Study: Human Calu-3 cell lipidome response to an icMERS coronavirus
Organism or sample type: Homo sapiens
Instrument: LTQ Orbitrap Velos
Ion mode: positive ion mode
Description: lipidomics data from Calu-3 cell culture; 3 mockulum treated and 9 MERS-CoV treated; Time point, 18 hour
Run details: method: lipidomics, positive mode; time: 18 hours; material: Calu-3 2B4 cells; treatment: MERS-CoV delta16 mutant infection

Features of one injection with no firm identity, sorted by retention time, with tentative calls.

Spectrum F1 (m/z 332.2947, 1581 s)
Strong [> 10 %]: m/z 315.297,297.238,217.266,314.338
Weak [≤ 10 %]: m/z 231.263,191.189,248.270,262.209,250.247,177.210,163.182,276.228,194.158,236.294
Ion formula C22H38NO+; adduct and structure open. This scan alone may not settle the call. Much of the strong signal is not assigned to this ion.

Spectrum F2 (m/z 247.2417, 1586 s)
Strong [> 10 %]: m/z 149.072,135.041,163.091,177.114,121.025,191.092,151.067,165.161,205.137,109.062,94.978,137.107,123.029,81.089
Ion formula C18H31+; adduct and structure open. This scan alone may not settle the call. Much of the strong signal is not assigned to this ion.

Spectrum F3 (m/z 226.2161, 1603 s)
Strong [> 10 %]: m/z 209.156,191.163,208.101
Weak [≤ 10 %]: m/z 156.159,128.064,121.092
Ion formula C14H28NO+; adduct and structure open. This scan alone may not settle the call. Much of the strong signal is not assigned to this ion.

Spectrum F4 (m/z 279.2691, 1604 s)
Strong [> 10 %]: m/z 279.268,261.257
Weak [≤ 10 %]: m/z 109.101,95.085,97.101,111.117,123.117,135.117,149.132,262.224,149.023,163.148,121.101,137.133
Tentatively the lipid FA 19:1 (C19H36O2, [M+H-H2O]+). Confidence 0.52.
Peaks:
279.268 C19H35O+ (precursor)
261.257 C19H33+
163.148 C12H19+
149.132 C11H17+
137.133 C10H17+
135.117 C10H15+
123.117 C9H15+
121.101 C9H13+
111.117 C8H15+
109.101 C8H13+
97.101 C7H13+
95.085 C7H11+

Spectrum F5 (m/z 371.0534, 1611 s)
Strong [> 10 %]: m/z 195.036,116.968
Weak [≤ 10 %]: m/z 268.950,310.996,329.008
Likely metal adduct ion. Confidence 0.78.

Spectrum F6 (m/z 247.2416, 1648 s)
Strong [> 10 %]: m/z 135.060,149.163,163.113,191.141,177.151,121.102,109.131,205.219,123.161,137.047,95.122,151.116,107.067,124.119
Ion formula C18H31+; adduct and structure open. This scan alone may not settle the call. Much of the strong signal is not assigned to this ion.

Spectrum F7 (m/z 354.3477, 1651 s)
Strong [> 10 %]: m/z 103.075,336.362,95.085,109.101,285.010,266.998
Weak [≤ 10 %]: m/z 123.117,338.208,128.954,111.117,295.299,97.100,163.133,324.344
Small ions: 123.117 C9H15+, 111.117 C8H15+, 109.101 C8H13+, 103.075 C5H11O2+, 97.100 C7H13+, 95.085 C7H11+. No confident formula. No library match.

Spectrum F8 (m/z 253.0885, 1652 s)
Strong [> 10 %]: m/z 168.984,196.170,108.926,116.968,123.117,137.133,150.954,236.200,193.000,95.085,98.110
Small ions: 123.117 C9H15+, 95.085 C7H11+. No confident formula. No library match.

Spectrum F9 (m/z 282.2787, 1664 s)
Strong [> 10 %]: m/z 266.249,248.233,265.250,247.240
Ion formula C18H36NO+; adduct and structure open.

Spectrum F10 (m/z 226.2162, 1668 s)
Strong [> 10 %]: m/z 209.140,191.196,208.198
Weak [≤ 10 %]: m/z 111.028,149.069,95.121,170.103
Ion formula C14H28NO+; adduct and structure open. This scan alone may not settle the call. Much of the strong signal is not assigned to this ion.

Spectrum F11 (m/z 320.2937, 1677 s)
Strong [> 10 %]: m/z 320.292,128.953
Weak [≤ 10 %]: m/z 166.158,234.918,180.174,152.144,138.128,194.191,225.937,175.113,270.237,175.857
Small ions: 166.158 C11H20N+, 152.144 C10H18N+, 138.128 C9H16N+. No confident formula. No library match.

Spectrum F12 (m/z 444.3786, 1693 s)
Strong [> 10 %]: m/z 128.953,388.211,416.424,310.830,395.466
Likely siloxane background ion. This scan alone may not settle the call. Confidence 0.93.

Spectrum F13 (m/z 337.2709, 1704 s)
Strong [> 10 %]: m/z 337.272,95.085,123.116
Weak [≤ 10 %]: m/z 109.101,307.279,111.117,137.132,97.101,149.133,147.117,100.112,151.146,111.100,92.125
Small ions: 137.132 C10H17+, 123.116 C9H15+, 111.117 C8H15+, 109.101 C8H13+, 100.112 C6H14N+, 97.101 C7H13+, 95.085 C7H11+. No confident formula. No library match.

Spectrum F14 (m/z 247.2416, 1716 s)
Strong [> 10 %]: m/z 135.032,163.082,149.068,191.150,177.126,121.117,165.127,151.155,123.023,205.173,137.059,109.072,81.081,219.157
Ion formula C18H31+; adduct and structure open. This scan alone may not settle the call. Much of the strong signal is not assigned to this ion.

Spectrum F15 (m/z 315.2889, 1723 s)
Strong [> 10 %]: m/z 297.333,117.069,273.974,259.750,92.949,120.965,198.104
Best ion formula, uncertain: C19H39O3+. This scan alone may not settle the call.
